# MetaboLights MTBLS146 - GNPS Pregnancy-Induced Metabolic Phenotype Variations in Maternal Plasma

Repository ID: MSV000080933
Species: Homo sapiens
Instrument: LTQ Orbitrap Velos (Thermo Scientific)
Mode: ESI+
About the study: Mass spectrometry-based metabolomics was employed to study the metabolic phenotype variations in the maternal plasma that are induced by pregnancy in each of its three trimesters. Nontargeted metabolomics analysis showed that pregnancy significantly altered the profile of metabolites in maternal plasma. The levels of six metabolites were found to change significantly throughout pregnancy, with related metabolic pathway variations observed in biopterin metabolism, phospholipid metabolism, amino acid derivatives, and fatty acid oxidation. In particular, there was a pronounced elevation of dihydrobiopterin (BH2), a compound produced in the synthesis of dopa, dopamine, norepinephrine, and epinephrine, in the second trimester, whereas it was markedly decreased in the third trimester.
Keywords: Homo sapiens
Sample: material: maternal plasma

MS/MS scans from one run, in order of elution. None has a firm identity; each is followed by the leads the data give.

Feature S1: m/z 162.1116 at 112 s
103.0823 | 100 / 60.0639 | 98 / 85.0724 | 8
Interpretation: Tentative composition C7H16NO3+. A better scan would help confirm this. Some main peaks are unassigned, so the spectrum may be mixed.

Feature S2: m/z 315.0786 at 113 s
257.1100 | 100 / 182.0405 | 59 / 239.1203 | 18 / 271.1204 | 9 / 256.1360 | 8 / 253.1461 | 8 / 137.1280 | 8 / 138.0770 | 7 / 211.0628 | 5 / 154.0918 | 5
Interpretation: Tentative composition C10H16N2NaO8+. A better scan would help confirm this. Some main peaks are unassigned, so the spectrum may be mixed.

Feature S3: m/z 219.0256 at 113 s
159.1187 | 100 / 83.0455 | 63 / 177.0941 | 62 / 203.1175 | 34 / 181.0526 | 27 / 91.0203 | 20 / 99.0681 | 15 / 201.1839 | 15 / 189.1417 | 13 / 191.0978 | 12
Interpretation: Reads as inorganic or metal-containing ion. A better scan would help confirm this. Confidence 0.78.

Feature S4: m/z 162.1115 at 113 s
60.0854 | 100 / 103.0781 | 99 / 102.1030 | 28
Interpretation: Tentative composition C7H16NO3+. A better scan would help confirm this. Some main peaks are unassigned, so the spectrum may be mixed.

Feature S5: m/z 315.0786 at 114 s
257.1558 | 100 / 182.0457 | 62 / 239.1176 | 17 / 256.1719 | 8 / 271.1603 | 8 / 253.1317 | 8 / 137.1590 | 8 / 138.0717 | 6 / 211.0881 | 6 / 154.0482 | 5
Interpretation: Tentative composition C10H16N2NaO8+. A better scan would help confirm this. Some main peaks are unassigned, so the spectrum may be mixed.

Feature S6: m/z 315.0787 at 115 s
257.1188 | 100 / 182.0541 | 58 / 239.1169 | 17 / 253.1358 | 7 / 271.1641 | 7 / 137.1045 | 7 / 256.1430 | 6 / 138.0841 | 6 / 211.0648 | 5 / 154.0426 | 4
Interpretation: Tentative composition C10H16N2NaO8+. A better scan would help confirm this. Some main peaks are unassigned, so the spectrum may be mixed.

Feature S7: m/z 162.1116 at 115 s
103.1115 | 100 C6H15O+ loss of CHNO2 / 102.1392 | 32 / 85.1186 | 7
Interpretation: Tentative composition C7H16NO3+. Confidence 0.54.

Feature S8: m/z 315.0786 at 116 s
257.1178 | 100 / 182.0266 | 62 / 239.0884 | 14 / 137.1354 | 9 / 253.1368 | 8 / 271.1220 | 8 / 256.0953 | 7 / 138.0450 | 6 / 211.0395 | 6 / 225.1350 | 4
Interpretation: Tentative composition C10H16N2NaO8+. A better scan would help confirm this. Some main peaks are unassigned, so the spectrum may be mixed.

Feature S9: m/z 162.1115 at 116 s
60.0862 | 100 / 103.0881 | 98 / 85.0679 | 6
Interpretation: Composition C7H16NO3+; not identified further. A better scan would help confirm this. Some main peaks are unassigned, so the spectrum may be mixed.

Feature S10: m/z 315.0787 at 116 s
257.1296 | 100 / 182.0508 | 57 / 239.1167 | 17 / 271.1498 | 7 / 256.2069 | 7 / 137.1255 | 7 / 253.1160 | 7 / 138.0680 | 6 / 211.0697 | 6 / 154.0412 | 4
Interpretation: Composition C10H16N2NaO8+; not identified further. A better scan would help confirm this. Some main peaks are unassigned, so the spectrum may be mixed.

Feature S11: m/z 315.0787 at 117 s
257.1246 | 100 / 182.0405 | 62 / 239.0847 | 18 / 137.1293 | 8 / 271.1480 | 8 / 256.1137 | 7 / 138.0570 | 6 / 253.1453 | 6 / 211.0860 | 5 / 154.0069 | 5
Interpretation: Tentative composition C10H16N2NaO8+. A better scan would help confirm this. Some main peaks are unassigned, so the spectrum may be mixed.

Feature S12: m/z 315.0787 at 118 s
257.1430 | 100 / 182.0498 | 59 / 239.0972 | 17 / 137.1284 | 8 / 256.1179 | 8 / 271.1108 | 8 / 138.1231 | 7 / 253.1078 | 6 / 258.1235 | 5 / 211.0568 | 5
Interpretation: Composition C10H16N2NaO8+; not identified further. A better scan would help confirm this. Some main peaks are unassigned, so the spectrum may be mixed.

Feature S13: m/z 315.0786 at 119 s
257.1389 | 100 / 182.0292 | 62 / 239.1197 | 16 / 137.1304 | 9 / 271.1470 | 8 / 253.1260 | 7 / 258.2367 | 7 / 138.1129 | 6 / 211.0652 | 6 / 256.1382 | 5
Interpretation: Tentative composition C10H16N2NaO8+. A better scan would help confirm this. Some main peaks are unassigned, so the spectrum may be mixed.

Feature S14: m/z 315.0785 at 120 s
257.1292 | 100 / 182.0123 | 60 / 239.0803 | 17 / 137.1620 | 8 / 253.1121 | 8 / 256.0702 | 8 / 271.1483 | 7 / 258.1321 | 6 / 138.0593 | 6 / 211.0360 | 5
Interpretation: Tentative composition C10H16N2NaO8+. A better scan would help confirm this. Some main peaks are unassigned, so the spectrum may be mixed.

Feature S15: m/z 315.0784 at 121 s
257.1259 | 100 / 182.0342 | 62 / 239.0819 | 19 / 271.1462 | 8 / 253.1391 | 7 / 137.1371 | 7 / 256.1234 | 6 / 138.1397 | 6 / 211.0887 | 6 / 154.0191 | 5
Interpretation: Tentative composition C10H16N2NaO8+. A better scan would help confirm this. Some main peaks are unassigned, so the spectrum may be mixed.

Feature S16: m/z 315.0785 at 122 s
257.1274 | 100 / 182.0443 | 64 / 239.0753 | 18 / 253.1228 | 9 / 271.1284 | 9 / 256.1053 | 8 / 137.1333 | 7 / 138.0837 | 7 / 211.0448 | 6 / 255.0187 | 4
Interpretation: Composition C10H16N2NaO8+; not identified further. A better scan would help confirm this. Some main peaks are unassigned, so the spectrum may be mixed.

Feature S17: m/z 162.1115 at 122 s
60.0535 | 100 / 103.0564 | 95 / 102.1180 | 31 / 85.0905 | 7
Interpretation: Tentative composition C7H16NO3+. A better scan would help confirm this. Some main peaks are unassigned, so the spectrum may be mixed.

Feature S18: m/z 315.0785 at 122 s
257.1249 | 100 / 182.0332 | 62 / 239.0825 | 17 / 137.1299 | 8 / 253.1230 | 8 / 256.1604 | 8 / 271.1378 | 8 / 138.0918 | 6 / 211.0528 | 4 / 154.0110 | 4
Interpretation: Tentative composition C10H16N2NaO8+. A better scan would help confirm this. Some main peaks are unassigned, so the spectrum may be mixed.

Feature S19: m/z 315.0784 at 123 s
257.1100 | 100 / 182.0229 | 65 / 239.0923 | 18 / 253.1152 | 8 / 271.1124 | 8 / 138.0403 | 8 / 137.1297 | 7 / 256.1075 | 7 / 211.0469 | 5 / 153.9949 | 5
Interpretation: Tentative composition C10H16N2NaO8+. A better scan would help confirm this. Some main peaks are unassigned, so the spectrum may be mixed.

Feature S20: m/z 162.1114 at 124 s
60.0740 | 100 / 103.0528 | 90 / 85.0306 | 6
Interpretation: Tentative composition C7H16NO3+. A better scan would help confirm this. Some main peaks are unassigned, so the spectrum may be mixed.

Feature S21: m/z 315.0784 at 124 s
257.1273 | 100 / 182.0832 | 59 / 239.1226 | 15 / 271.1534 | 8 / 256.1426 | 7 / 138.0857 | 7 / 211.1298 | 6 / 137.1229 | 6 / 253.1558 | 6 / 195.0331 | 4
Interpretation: Tentative composition C10H16N2NaO8+. A better scan would help confirm this. Some main peaks are unassigned, so the spectrum may be mixed.

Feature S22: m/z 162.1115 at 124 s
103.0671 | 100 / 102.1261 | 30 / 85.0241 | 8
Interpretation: Tentative composition C7H16NO3+. Some main peaks are unassigned, so the spectrum may be mixed.

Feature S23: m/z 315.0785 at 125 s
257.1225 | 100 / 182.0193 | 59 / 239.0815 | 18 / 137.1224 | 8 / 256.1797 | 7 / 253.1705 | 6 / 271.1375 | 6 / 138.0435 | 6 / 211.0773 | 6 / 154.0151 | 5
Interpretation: Tentative composition C10H16N2NaO8+. A better scan would help confirm this. Some main peaks are unassigned, so the spectrum may be mixed.

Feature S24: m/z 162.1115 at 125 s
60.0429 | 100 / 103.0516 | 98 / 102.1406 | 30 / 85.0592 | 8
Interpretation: Tentative composition C7H16NO3+. A better scan would help confirm this. Some main peaks are unassigned, so the spectrum may be mixed.

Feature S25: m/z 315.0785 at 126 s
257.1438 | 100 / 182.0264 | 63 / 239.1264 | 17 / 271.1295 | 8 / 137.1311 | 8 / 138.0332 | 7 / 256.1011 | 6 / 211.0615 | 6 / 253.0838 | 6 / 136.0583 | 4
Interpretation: Tentative composition C10H16N2NaO8+. A better scan would help confirm this. Some main peaks are unassigned, so the spectrum may be mixed.

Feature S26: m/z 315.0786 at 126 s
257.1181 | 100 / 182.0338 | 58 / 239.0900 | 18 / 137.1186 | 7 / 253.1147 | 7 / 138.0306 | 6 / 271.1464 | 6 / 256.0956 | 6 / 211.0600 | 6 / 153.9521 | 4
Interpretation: Tentative composition C10H16N2NaO8+. A better scan would help confirm this. Some main peaks are unassigned, so the spectrum may be mixed.

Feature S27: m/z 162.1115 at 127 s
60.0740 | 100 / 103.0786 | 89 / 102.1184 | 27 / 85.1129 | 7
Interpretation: Tentative composition C7H16NO3+. A better scan would help confirm this. Some main peaks are unassigned, so the spectrum may be mixed.

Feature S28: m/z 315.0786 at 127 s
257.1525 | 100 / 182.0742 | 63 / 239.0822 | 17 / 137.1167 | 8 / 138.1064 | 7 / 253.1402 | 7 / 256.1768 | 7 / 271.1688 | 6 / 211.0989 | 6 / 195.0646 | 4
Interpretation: Tentative composition C10H16N2NaO8+. A better scan would help confirm this. Some main peaks are unassigned, so the spectrum may be mixed.

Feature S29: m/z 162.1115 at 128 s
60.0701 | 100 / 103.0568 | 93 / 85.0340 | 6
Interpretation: Tentative composition C7H16NO3+. A better scan would help confirm this. Some main peaks are unassigned, so the spectrum may be mixed.

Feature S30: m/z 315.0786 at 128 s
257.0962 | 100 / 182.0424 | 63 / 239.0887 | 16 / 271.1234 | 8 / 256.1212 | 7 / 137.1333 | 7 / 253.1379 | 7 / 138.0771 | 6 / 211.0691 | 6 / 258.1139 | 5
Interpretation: Tentative composition C10H16N2NaO8+. A better scan would help confirm this. Some main peaks are unassigned, so the spectrum may be mixed.
